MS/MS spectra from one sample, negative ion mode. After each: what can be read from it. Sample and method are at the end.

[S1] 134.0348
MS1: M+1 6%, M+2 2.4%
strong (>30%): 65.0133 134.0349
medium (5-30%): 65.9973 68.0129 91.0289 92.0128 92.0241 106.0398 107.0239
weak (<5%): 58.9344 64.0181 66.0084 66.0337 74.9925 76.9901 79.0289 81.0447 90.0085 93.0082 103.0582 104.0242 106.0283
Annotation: Precursor loses HCN to 107.0239, CO to 106.0398, C2H2O to 92.0241, HNCO to 91.0289. Formula: undetermined. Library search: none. Retention 23.9 min. CE 35.

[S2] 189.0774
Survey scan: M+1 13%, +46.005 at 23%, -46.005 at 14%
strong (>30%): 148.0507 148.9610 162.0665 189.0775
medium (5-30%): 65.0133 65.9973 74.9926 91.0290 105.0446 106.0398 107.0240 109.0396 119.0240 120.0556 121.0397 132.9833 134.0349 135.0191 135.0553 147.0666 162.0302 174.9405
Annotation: Precursor loses HCN to 162.0665, C2H2O to 147.0666. Fragments with one fitting formula: 147.0666 C6H11O4-. Formula: undetermined. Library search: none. Retention 24.0 min. CE 35.

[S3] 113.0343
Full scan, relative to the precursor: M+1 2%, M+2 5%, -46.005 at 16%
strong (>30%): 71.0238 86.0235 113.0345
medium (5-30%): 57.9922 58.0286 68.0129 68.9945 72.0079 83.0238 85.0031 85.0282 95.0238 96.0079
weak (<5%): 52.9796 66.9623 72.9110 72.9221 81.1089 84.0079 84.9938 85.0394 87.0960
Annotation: Precursor loses NH3 to 96.0079, HCN to 86.0235, CH2O to 83.0238, C2H2O to 71.0238. Formula: undetermined. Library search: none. Retention 24.0 min. CE 35.

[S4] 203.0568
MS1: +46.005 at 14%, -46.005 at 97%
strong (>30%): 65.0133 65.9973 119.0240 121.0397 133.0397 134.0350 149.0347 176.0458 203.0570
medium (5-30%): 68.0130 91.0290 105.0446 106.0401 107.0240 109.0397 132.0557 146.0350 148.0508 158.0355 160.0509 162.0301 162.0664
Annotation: Precursor loses HCN to 176.0458, HNCO to 160.0509, CH3NO to 158.0355. Formula: undetermined. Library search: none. Retention 24.0 min. CE 35.

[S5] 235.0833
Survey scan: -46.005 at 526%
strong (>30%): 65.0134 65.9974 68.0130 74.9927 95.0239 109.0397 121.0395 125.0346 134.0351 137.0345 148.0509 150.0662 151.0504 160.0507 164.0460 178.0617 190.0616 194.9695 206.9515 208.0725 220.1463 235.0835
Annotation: Tentative composition C10H11N4O3-. A better scan would help confirm this. Retention 24.0 min. CE 35.

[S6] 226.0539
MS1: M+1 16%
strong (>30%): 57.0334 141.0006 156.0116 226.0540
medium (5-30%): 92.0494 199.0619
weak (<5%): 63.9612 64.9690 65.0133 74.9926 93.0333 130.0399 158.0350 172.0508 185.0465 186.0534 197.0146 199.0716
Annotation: Tentative composition C10H12NO3S-. This spectrum alone may not be enough to confirm it. Retention 24.0 min. CE 35.

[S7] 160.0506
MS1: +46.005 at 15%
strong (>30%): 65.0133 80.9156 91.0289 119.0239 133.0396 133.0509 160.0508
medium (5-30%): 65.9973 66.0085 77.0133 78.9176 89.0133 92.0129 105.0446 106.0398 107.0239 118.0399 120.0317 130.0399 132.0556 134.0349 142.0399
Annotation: Precursor loses HCN to 133.0396, CO to 132.0556, CH2O to 130.0399, C2H2O to 118.0399. Formula: undetermined. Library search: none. Retention 24.0 min. CE 35.

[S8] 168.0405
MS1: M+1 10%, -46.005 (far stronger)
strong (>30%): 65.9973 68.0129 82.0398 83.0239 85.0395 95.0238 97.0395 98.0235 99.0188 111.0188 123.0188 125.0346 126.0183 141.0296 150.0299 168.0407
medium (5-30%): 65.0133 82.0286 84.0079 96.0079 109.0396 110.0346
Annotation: Precursor loses H2O to 150.0299, HCN to 141.0296, HNCO to 125.0346, C3H2O3 to 82.0398. Formula: undetermined. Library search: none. Retention 24.0 min. CE 35.

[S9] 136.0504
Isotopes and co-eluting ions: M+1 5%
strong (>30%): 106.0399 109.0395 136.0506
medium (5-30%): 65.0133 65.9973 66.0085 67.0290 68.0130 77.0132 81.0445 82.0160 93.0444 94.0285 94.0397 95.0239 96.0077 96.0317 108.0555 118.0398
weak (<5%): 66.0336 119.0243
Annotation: Precursor loses H2O to 118.0398, HCN to 109.0395, CH2O to 106.0399, C2H2O to 94.0397. Formula: undetermined. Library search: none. Retention 24.1 min. CE 35.

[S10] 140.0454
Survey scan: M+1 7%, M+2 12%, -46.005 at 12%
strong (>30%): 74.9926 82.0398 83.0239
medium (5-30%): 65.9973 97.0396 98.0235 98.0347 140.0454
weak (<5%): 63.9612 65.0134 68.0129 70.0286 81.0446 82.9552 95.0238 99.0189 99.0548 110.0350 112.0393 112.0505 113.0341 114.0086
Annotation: Precursor loses C2H2O to 98.0347, HNCO to 97.0396. Formula: undetermined. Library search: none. Retention 24.1 min. CE 35.

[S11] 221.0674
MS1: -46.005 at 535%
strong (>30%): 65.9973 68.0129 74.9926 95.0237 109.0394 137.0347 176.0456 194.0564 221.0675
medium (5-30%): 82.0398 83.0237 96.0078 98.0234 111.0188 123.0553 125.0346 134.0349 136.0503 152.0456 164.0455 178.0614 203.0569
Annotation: Precursor loses H2O to 203.0569, HCN to 194.0564, HNCO to 178.0614, CH3NO to 176.0456. Formula: undetermined. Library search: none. Retention 24.1 min. CE 35.

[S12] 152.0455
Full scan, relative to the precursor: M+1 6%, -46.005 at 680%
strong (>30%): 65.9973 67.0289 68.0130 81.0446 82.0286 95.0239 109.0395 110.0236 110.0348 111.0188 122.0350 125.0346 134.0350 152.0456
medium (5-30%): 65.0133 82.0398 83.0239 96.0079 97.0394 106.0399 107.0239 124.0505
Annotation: Tentative composition C6H6N3O2-. Retention 24.1 min. CE 35.

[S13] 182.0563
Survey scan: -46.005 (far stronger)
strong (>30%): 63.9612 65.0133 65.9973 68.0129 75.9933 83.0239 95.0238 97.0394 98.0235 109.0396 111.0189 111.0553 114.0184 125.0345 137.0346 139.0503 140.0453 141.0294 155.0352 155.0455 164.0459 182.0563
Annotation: Precursor loses H2O to 164.0459, HCN to 155.0455, HNCO to 139.0503, CH3NO to 137.0346. Formula: undetermined. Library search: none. Retention 24.1 min. CE 35.

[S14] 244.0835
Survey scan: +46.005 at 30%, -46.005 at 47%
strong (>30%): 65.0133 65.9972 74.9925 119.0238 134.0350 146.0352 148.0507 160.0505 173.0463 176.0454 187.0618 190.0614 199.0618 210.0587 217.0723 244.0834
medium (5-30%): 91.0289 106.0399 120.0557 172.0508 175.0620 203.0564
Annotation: Tentative composition C11H10N5O2-. A better scan would help confirm this. Retention 24.1 min. CE 35.

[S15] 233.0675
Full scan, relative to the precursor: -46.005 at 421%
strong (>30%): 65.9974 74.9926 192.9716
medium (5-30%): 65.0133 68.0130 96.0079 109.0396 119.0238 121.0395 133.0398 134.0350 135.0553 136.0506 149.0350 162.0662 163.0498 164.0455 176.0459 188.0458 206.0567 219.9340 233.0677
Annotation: Tentative composition C10H9N4O3-. A better scan would help confirm this. Retention 24.1 min. CE 35.

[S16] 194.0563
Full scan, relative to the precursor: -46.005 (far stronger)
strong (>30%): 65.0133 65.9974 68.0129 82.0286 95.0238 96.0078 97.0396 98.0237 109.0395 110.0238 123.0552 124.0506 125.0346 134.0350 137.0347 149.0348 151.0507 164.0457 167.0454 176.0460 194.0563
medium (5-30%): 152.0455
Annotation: Precursor loses H2O to 176.0460, HCN to 167.0454, HNCO to 151.0507, CH3NO to 149.0348. Formula: undetermined. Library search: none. Retention 24.1 min. CE 35.

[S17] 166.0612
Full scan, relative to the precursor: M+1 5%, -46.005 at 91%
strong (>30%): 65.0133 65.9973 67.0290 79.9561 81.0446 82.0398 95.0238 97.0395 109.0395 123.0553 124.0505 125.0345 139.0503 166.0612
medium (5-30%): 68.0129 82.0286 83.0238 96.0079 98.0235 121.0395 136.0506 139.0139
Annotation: Precursor loses HCN to 139.0503, CH2O to 136.0506, C2H2O to 124.0505, HNCO to 123.0553. Formula: undetermined. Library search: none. Retention 24.1 min. CE 35.

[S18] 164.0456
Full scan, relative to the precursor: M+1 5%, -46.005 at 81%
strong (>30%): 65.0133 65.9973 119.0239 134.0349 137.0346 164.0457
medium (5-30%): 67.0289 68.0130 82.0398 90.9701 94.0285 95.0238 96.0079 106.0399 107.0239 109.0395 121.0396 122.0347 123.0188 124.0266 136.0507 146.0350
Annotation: Precursor loses HCN to 137.0346, CH2O to 134.0349, C2H2O to 122.0347, CH3NO to 119.0239. Formula: undetermined. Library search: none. Retention 24.1 min. CE 35.

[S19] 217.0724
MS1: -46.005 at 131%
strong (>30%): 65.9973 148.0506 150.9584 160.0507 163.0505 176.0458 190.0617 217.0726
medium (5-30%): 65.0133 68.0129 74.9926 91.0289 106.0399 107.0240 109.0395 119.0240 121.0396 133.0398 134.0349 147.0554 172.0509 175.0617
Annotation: Tentative composition C10H9N4O2-. Possibly formed in the source. Retention 24.1 min. CE 35.

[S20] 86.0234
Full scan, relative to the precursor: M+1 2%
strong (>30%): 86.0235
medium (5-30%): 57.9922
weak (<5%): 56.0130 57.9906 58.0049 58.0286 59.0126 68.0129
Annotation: Precursor loses H2O to 68.0129, HCN to 59.0126, CO to 58.0286, C2H4 to 57.9922. Formula: undetermined. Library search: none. Retention 24.1 min. CE 35.

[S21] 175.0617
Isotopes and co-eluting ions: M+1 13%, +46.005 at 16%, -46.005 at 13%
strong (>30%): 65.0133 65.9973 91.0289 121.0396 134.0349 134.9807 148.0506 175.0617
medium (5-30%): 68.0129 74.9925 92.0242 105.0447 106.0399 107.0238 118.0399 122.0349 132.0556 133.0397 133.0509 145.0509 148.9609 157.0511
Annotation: Tentative composition C7H11O5-. Much of the strong signal is not assigned to this ion. Retention 24.2 min. CE 35.

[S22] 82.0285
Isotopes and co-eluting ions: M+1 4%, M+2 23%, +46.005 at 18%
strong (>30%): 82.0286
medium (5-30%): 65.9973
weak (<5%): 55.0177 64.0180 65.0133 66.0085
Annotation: Precursor loses H2O to 64.0180, HCN to 55.0177. Formula: undetermined. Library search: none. Retention 24.2 min. CE 35.

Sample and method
Mass spectrometer: Q Exactive
Sample: latitude and longitude as deposited: 48.15 N, 123.01 W; setting: Puget Sound seawater, 8 m depth, summer; material: marine particulate matter on filter; time: 0 hours; method: HILIC negative mode DDA; treatment: unamended control (no labelled homarine)
Project: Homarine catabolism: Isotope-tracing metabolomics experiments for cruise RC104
